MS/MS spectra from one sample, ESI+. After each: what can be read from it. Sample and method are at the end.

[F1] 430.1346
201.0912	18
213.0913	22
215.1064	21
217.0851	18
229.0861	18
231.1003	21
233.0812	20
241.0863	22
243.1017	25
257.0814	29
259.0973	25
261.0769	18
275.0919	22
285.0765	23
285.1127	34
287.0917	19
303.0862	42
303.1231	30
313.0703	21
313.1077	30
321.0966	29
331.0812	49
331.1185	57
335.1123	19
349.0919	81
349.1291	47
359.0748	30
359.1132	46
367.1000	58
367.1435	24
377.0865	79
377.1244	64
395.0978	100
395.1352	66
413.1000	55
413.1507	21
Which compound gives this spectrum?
Ion C18H24NO11+, likely [M+NH4]+ of C18H20O11; structure open. It comes off at 42 s.

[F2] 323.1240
83.0501	3	C5H7O+
93.0707	3	C7H9+
105.0704	3	C8H9+
110.0608	5	C6H8NO+
111.0446	4	C6H7O2+
121.0646	3	C8H9O+
121.1014	4	C9H13+
122.0609	3	C7H8NO+
126.0555	5	C6H8NO2+
131.0858	3	C10H11+
145.1018	5	C11H13+
168.0657	3	C8H10NO3+
175.0753	4	C11H11O2+
175.1123	3	C12H15O+
187.0755	3	C12H11O2+
188.1070	4	C12H14NO+
213.0916	3	C14H13O2+
216.1013	4
217.1229	5	C14H17O2+
231.0652	3	C13H11O4+
259.1073	5
259.1339	3
261.1242	4	C14H17N2O3+
263.1026	3	C13H15N2O4+
277.0812	3
277.1184	13	C14H17N2O4+
277.1472	3
279.1344	6	C14H19N2O4+
287.1016	4
291.0986	4	C14H15N2O5+
305.0785	4
305.1134	21	C15H17N2O5+
305.1452	8
306.1004	7
306.1405	3
323.1249	100	precursor
Annotation?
Best ion formula, uncertain: C15H19N2O6+. This scan alone may not settle the call. It comes off at 54 s.

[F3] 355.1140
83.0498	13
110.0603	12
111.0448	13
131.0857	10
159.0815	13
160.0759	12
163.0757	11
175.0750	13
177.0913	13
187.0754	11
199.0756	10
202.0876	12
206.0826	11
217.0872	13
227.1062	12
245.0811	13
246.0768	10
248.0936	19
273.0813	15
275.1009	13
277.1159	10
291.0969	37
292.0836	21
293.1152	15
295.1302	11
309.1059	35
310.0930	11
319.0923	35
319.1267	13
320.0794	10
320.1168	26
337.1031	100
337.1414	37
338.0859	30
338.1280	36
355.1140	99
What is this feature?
Best ion formula, uncertain: C15H19N2O8+. It comes off at 55 s.

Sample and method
Source given for the study: environmental samples
Mass spectrometer: Q Exactive
Preparation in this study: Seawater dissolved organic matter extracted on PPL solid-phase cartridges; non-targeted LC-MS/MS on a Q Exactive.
Extract: PPL solid-phase extraction
Setting: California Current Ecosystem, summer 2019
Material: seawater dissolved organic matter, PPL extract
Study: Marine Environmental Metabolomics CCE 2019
